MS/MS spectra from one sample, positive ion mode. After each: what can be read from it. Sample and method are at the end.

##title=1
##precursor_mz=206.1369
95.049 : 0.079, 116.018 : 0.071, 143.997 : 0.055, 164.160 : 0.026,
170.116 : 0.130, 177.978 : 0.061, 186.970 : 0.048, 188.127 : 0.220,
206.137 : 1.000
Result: [M+H]+ of C9H19NO4; best candidate, uncertain: Dexpanthenol, CC(C)(CO)C(O)C(=O)NCCCO. This scan alone may not settle the call. Confidence 0.69. Observed at 48 s.
Annotated peaks: 206.137 precursor; 188.127 C9H18NO3+; 170.116 C9H16NO2+; 95.049 C6H7O+
Possible structures for C9H19NO4 [M+H]+ (probability): Dexpanthenol, CC(C)(CO)C(O)C(=O)NCCCO (69%); CC(O)CNC(=O)C(O)C(C)(C)CO (in silico) (4%); something else (27%)

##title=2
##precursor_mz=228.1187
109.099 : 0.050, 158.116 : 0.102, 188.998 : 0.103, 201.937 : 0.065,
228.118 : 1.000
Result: Best ion formula, uncertain: C9H19NNaO4+. This ion alone may not settle the call. Observed at 55 s.

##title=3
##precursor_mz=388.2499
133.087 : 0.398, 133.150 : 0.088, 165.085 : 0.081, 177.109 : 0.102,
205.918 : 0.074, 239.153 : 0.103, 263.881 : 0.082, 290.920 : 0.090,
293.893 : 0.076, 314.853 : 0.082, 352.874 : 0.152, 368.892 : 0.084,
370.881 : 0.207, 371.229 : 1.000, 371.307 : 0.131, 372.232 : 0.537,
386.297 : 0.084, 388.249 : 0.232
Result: Tentative formulas, best first: C20H38NO4S+, score 0.12. Observed at 149 s.

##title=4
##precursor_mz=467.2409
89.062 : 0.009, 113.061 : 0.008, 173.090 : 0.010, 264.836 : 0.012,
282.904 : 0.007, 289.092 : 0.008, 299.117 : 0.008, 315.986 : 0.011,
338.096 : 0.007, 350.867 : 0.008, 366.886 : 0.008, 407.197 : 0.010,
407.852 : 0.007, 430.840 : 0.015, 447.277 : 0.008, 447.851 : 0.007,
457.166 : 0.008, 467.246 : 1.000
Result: Best ion formula, uncertain: C19H40NaO11+. This ion alone may not settle the call. Observed at 151 s.

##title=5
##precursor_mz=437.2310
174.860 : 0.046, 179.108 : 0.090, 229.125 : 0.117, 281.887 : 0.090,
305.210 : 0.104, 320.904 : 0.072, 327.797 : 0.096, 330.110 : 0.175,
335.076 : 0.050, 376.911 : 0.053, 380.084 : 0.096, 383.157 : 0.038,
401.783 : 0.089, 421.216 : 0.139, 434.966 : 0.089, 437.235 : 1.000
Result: Best ion formula, uncertain: C18H38NaO10+. This ion alone may not settle the call. Observed at 159 s.

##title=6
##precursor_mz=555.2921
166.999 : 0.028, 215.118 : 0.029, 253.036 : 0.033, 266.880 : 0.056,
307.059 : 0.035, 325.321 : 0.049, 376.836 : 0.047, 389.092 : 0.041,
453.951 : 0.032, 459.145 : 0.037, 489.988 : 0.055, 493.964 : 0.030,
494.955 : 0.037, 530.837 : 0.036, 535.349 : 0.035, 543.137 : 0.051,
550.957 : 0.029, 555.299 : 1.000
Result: Best ion formula, uncertain: C23H48NaO13+. This ion alone may not settle the call. Observed at 161 s.

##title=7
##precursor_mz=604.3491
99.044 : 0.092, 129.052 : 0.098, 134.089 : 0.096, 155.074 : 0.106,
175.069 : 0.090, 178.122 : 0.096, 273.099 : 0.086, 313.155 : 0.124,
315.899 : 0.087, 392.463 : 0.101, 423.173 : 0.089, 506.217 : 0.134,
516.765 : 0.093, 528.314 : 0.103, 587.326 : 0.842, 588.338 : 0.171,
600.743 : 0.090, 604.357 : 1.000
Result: Mass differences fit NH3 to 587.326. Observed at 170 s.

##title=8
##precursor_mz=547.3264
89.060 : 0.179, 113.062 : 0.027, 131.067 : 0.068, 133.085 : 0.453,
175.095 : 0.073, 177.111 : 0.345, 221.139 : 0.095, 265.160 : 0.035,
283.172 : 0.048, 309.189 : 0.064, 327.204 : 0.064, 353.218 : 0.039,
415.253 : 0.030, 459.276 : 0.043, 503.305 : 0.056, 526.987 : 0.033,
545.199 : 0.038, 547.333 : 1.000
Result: [M+H]+ of C24H50O13; best candidate, uncertain: dodecaethylene glycol, OCCOCCOCCOCCOCCOCCOCCOCCOCCOCCOCCOCCO. Confidence 0.68. Observed at 172 s.
Annotated peaks: 547.333 precursor; 503.305 C22H47O12+; 459.276 C20H43O11+; 415.253 C18H39O10+; 353.218 C16H33O8+; 327.204 C14H31O8+; 309.189 C14H29O7+; 265.160 C19H21O+; 221.139 C10H21O5+; 177.111 C8H17O4+; 175.095 C8H15O4+; 133.085 C6H13O3+; 89.060 C4H9O2+
Possible structures for C24H50O13 [M+H]+ (probability): dodecaethylene glycol, OCCOCCOCCOCCOCCOCCOCCOCCOCCOCCOCCOCCO (68%); something else (32%)

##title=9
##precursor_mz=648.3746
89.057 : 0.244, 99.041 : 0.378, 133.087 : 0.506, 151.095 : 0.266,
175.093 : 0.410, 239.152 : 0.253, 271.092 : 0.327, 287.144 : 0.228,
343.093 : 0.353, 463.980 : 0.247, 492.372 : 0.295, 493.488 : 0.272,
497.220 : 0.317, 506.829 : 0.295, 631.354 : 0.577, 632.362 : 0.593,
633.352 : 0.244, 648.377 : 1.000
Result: Best ion formula, uncertain: C28H58NO15+. This scan alone may not settle the call. Observed at 175 s.

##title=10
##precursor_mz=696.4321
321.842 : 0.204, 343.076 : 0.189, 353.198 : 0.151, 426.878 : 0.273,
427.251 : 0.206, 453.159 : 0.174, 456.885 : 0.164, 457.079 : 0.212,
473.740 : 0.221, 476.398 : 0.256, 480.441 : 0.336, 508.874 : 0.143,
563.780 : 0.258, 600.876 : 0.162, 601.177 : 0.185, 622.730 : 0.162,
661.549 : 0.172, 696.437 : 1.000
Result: Best ion formula, uncertain: C30H66NO16+. This scan alone may not settle the call. Observed at 186 s.

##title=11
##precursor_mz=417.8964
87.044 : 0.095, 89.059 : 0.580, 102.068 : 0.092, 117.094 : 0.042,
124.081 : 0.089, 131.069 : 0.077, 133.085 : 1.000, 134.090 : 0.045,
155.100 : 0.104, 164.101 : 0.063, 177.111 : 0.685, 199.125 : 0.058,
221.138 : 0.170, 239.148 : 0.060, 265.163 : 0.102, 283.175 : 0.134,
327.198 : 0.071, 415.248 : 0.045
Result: Low-mass fragments fit 89.059 C4H9O2+, 87.044 C4H7O2+. Commonly read as 89.059 (polyethylene glycol unit), though other structures fit. Observed at 218 s.

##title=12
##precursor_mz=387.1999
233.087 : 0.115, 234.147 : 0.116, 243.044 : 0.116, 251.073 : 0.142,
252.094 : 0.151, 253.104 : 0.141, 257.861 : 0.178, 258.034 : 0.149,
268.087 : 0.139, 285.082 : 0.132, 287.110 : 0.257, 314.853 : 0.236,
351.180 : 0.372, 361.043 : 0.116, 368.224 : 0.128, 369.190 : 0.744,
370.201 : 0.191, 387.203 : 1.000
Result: Mass differences fit H2O to 369.190, 2 H2O to 351.180. Observed at 250 s.

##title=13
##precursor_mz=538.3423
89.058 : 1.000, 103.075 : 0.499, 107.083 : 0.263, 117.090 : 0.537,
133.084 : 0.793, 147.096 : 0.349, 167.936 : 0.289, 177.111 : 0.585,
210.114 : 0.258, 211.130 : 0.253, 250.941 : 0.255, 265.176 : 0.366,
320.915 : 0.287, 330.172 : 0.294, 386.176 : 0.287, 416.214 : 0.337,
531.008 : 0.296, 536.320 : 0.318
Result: Low-mass fragments fit 89.058 C4H9O2+. Commonly read as 89.058 (polyethylene glycol unit), though other structures fit. Observed at 260 s.

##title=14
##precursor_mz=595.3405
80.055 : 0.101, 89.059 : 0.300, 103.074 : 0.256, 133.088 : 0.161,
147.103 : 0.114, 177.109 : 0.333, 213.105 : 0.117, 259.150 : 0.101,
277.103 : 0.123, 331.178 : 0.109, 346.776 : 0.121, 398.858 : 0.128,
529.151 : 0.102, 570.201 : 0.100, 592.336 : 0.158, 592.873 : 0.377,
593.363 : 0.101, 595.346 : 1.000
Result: Low-mass fragments fit 89.059 C4H9O2+. Commonly read as 89.059 (polyethylene glycol unit), though other structures fit. Observed at 261 s.

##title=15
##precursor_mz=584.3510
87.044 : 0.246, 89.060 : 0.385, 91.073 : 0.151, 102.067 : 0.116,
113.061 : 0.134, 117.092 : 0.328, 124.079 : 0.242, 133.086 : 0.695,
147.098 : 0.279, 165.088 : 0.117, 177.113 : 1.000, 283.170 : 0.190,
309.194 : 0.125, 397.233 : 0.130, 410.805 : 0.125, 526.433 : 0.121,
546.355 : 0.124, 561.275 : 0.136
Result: Low-mass fragments fit 89.060 C4H9O2+, 87.044 C4H7O2+. Commonly read as 89.060 (polyethylene glycol unit), though other structures fit. Observed at 262 s.

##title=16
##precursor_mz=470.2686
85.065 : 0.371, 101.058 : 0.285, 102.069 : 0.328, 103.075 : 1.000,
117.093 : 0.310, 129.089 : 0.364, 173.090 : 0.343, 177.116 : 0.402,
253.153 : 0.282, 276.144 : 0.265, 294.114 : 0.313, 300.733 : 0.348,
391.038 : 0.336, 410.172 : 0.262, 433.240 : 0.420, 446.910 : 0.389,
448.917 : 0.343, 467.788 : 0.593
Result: Low-mass fragments fit 117.093 C6H13O2+. Observed at 265 s.

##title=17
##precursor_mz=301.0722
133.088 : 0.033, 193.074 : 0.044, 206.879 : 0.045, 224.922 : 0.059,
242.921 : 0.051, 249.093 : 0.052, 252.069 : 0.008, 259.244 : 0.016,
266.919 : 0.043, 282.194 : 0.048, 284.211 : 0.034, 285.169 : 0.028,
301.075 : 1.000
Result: Best ion formula, uncertain: C18H15NaOP+. This ion alone may not settle the call. Observed at 269 s.

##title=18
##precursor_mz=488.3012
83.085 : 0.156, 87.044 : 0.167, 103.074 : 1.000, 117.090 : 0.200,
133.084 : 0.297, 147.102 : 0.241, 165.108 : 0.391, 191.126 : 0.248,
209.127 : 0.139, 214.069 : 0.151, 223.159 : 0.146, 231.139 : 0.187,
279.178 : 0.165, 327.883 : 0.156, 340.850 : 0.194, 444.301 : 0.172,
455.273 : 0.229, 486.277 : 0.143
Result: Low-mass fragments fit 87.044 C4H7O2+, 83.085 C6H11+. Observed at 278 s.

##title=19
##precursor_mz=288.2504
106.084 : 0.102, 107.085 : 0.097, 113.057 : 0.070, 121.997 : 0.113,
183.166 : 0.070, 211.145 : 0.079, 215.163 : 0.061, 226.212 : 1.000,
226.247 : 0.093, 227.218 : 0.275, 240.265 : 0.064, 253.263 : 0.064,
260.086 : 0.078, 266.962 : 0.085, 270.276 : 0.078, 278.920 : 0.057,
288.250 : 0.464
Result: Best ion formula, uncertain: C16H34NO3+. This scan alone may not settle the call. Some main peaks are unassigned, so the spectrum may be mixed. Observed at 320 s.

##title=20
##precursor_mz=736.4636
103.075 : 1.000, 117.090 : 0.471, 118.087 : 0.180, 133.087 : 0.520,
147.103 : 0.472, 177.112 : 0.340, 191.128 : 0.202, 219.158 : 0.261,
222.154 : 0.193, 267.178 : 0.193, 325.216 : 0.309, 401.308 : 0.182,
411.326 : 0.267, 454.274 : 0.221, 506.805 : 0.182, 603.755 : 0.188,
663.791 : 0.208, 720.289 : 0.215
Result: Tentative formulas, best first: C40H66NO11+, score 0.16. Low-mass fragments fit 118.087 C5H12NO2+. Observed at 322 s.

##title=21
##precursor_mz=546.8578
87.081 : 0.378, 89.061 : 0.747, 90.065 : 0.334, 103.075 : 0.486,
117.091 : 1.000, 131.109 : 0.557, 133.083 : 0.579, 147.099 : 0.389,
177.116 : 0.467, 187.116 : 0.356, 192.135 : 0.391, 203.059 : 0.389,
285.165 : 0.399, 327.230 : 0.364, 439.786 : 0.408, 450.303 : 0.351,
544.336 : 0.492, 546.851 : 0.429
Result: Low-mass fragments fit 131.109 C7H15O2+, 89.061 C4H9O2+. Commonly read as 89.061 (polyethylene glycol unit), though other structures fit. Observed at 332 s.

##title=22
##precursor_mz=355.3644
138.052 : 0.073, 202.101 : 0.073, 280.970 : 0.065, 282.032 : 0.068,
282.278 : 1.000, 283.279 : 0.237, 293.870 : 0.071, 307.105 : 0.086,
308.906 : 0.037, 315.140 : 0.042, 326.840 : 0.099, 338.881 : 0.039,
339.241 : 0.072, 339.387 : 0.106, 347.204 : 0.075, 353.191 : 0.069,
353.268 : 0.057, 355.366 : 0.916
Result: Best ion formula, uncertain: C22H47N2O+. This scan alone may not settle the call. Confidence 0.68. Observed at 337 s.
Annotated peaks: 355.366 precursor; 282.278 C18H36NO+

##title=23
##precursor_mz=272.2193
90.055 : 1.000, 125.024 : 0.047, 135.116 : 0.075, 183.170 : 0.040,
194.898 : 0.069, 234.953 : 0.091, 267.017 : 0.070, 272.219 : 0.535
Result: C15H30NO3+; most likely C15H29NO3 as [M+H]+. No structure assigned. This scan alone may not settle the call. Confidence 0.81. Observed at 344 s.
Annotated peaks: 135.116 C10H15+; 90.055 C3H8NO2+
Possible structures for C15H29NO3 [M+H]+ (probability): 2-(dodecanoylamino)propanoic acid, CCCCCCCCCCCC(=O)NC(C)C(=O)O (9%); N-Dodecanoyl-N-methylglycine, CCCCCCCCCCCC(=O)N(C)CC(=O)O (6%); something else (85%)

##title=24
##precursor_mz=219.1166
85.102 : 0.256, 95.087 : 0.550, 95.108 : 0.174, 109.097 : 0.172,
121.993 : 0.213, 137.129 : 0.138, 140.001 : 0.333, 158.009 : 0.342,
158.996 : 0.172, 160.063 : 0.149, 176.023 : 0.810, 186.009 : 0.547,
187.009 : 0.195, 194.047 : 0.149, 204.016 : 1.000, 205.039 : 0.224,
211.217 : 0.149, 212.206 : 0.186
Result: Low-mass fragments fit 95.087 C7H11+, 85.102 C6H13+. Observed at 351 s.

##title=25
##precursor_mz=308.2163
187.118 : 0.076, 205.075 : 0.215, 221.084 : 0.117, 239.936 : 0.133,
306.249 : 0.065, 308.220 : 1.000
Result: Composition C16H31NNaO3+; not identified further. This ion alone may not settle the call. Observed at 368 s.

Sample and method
Sample origin: Homo sapiens
Acquired on: maXis
Extract: ethanol-water 1:1
Clinical group: healthy
Method: C18 reverse phase, ESI positive, maXis
Material: facial skin swab
Dataset: Shiseido skin samples
